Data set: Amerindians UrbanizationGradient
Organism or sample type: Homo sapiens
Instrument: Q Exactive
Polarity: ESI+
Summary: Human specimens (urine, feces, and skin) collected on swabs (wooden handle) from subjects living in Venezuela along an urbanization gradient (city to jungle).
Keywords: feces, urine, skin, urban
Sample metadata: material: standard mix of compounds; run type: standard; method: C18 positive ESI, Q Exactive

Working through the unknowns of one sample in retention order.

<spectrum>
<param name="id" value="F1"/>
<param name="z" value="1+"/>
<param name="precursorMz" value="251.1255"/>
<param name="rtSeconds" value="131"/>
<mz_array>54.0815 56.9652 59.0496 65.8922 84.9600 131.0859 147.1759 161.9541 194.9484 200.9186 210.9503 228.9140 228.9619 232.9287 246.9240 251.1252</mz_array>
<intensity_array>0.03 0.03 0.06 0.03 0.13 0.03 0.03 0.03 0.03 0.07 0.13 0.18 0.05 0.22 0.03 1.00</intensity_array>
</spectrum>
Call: Best ion formula, uncertain: C12H20NaO4+. This scan alone may not settle the call.

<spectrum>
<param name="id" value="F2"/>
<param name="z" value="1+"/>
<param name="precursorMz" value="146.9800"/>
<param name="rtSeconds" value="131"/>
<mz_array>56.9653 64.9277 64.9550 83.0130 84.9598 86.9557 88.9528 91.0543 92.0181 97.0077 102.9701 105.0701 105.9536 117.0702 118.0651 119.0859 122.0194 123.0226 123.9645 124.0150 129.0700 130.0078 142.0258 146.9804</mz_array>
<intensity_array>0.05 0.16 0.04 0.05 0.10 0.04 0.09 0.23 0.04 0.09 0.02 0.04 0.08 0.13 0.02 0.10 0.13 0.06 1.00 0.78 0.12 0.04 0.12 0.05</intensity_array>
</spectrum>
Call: No formula scored well. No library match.

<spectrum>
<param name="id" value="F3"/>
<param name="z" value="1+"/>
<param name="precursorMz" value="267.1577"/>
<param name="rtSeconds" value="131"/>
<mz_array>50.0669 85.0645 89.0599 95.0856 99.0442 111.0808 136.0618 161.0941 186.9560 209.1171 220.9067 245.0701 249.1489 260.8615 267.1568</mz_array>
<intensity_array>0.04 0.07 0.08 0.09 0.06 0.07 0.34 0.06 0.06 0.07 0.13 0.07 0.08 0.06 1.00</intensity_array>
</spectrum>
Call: Best ion formula, uncertain: C13H24NaO4+. This scan alone may not settle the call.

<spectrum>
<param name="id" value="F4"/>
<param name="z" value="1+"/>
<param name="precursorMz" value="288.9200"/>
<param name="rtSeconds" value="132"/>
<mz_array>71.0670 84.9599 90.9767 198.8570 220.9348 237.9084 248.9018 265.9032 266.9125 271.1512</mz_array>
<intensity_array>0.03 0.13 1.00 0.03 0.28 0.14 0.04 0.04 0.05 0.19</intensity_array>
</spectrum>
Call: Reads as inorganic or metal-containing ion. Estimated probability 0.80.

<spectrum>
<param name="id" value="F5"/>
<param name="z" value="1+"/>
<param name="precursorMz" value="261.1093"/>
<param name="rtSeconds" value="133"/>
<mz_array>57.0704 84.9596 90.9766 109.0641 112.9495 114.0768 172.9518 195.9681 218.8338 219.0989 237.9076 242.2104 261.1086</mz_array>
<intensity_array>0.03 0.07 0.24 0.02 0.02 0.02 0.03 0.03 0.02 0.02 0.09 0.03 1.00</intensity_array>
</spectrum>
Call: Best ion formula, uncertain: C13H18NaO4+. The call may need more than this one scan.

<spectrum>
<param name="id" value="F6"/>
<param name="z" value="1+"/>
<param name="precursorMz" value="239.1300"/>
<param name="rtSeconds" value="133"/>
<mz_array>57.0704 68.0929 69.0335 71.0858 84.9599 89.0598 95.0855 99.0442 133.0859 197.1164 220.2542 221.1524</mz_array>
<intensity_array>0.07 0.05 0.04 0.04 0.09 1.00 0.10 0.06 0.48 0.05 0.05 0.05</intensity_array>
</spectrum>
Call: Low-mass fragments fit 133.0859 C6H13O3+, 95.0855 C7H11+, 89.0598 C4H9O2+, 57.0704 C4H9+. No formula scored well. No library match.

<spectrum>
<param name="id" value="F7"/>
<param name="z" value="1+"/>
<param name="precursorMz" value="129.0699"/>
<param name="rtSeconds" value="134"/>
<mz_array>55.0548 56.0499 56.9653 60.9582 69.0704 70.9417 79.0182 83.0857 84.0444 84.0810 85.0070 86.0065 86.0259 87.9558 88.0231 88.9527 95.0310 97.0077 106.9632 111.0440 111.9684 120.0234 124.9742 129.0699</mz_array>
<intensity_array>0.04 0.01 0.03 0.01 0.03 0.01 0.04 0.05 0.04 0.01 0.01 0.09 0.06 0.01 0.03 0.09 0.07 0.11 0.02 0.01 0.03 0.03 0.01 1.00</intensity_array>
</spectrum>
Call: Best ion formula, uncertain: C10H9+.

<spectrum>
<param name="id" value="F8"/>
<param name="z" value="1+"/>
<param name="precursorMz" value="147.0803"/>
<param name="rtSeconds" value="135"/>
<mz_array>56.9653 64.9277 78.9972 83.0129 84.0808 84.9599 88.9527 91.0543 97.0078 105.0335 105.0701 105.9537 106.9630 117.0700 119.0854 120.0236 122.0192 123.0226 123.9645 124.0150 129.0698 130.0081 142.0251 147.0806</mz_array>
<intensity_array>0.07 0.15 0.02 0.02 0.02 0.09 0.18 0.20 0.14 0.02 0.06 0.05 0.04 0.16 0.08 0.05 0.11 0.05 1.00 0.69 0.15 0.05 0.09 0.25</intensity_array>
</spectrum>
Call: Composition C10H11O+; not identified further. Much of the strong signal is not assigned to this ion.

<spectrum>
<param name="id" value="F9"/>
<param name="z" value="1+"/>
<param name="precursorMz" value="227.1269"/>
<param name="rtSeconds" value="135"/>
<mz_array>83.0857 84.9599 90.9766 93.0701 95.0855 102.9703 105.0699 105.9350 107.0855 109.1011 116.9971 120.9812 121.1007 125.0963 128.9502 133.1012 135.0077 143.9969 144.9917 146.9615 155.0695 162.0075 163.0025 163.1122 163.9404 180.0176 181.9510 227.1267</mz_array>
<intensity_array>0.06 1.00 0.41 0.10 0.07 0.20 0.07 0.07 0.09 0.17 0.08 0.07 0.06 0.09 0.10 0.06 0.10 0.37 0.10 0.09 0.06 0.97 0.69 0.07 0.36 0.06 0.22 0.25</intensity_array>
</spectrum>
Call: Composition C12H19O4+; not identified further. This scan alone may not settle the call. Much of the strong signal is not assigned to this ion.

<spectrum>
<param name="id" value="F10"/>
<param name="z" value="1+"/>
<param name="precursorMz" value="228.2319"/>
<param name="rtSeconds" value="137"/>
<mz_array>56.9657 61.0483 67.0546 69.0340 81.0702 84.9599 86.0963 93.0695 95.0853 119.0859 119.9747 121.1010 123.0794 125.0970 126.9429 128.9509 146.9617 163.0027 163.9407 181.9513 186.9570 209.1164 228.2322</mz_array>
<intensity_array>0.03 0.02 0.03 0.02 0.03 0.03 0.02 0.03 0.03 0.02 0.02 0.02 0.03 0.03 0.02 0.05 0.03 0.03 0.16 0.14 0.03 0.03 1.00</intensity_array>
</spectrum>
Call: Reads as inorganic or metal-containing ion. This scan alone may not settle the call. Estimated probability 0.77.

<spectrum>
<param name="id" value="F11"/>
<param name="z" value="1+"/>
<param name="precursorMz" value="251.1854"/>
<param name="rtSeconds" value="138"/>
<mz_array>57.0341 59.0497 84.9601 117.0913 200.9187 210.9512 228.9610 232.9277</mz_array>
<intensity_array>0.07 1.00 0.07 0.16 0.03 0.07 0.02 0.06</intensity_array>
<assignment>"C3H5O+" "C3H7O+" "" "C6H13O2+" "" "" "" ""</assignment>
</spectrum>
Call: [M+H]+ of C12H26O5; best candidate, uncertain: Tetrapropylene glycol, CC(O)COC(C)COC(C)COC(C)CO. Class: Organooxygen compounds. Estimated probability 0.63.
Ranked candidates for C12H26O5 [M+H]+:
- Tetrapropylene glycol, CC(O)COC(C)COC(C)COC(C)CO, p=0.63
- CC(O)COC(C)COCC(C)OCC(C)O, p=0.05
- not listed, p=0.32

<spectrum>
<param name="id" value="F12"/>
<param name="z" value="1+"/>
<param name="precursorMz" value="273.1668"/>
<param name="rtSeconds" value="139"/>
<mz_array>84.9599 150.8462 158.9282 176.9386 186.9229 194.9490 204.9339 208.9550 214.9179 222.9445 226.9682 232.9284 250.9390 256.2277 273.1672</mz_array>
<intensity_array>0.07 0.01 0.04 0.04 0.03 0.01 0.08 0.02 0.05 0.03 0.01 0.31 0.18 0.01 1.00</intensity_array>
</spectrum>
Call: Composition C12H26NaO5+; not identified further. This ion alone may not settle the call.

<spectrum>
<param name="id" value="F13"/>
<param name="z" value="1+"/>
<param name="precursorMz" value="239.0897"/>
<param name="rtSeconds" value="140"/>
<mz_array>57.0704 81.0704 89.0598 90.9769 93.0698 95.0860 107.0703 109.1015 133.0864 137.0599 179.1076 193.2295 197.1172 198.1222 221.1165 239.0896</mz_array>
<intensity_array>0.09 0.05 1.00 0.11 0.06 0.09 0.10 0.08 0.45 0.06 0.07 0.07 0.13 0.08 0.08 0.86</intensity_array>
<assignment>"C4H9+" "C6H9+" "C4H9O2+" "" "C7H9+" "C7H11+" "C4H11O3+" "C8H13+" "C6H13O3+" "C8H9O2+" "" "" "" "" "" "C10H16NaO5+ precursor"</assignment>
</spectrum>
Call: Best ion formula, uncertain: C10H16NaO5+. This ion alone may not settle the call. Estimated probability 0.77.

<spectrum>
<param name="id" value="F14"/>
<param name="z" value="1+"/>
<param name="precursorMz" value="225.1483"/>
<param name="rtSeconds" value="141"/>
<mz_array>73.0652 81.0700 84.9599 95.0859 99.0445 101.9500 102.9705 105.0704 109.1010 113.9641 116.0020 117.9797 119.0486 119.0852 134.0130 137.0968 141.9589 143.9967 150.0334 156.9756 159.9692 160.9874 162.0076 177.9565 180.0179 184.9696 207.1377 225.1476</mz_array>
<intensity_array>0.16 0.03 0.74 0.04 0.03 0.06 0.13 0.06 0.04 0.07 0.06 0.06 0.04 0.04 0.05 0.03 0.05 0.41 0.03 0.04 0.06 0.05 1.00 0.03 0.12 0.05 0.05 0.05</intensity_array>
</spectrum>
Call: Best ion formula, uncertain: C13H21O3+. This scan alone may not settle the call. Much of the strong signal is not assigned to this ion.

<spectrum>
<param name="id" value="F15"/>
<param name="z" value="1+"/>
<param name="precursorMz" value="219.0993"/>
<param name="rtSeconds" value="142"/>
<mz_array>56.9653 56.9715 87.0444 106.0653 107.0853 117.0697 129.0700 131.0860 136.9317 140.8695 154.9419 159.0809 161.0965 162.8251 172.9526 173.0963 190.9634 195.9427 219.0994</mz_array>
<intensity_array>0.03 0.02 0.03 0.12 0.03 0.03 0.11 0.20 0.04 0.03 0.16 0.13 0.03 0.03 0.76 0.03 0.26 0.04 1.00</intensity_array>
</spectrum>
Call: Reads as inorganic or metal-containing ion. This scan alone may not settle the call. Estimated probability 0.78.

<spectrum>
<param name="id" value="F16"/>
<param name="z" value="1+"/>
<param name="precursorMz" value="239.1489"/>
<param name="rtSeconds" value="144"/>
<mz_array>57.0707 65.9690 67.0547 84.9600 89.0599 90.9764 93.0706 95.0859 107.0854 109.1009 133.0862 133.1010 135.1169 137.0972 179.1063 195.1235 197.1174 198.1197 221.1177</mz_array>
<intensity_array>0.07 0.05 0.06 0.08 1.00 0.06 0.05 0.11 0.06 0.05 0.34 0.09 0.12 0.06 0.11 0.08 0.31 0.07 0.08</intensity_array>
<assignment>"C4H9+" "" "C5H7+" "" "C4H9O2+" "" "C7H9+" "C7H11+" "C8H11+" "C8H13+" "C6H13O3+" "" "" "C9H13O+" "" "C8H19O5+" "" "" ""</assignment>
</spectrum>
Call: [M+H]+ of C10H22O6; best candidate, uncertain: pentaethylene glycol, OCCOCCOCCOCCOCCO. Estimated probability 0.60.
Ranked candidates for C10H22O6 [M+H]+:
- pentaethylene glycol, OCCOCCOCCOCCOCCO, p=0.60
- not listed, p=0.40

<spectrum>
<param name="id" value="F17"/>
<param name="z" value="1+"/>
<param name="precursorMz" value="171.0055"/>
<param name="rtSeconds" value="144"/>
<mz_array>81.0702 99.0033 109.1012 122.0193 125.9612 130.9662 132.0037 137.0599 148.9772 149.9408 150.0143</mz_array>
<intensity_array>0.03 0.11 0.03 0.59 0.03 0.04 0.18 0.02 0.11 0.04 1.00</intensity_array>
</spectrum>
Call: Best ion formula, uncertain: C8H4NaO3+. This ion alone may not settle the call. Much of the strong signal is not assigned to this ion.

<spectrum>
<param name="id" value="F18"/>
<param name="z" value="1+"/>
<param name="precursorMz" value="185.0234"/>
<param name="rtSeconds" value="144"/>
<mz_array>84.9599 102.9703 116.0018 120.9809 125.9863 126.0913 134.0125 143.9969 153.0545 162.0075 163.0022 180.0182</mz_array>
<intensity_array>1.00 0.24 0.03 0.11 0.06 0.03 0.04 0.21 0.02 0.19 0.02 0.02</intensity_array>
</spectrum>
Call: Reads as calcium adduct ion (CaC5H9N2O3+). Estimated probability 0.93.

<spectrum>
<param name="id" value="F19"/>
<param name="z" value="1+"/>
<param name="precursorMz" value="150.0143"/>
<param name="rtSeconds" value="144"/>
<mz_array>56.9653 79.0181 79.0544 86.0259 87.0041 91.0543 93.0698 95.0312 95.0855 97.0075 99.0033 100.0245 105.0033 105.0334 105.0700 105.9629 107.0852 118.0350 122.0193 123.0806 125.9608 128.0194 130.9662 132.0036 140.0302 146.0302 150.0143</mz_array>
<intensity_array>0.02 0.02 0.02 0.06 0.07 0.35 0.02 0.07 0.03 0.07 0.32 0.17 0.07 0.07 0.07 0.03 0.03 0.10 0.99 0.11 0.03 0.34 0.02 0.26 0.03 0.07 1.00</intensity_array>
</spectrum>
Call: Mass differences fit H2O to 132.0036, CO to 122.0193. No formula scored well. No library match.
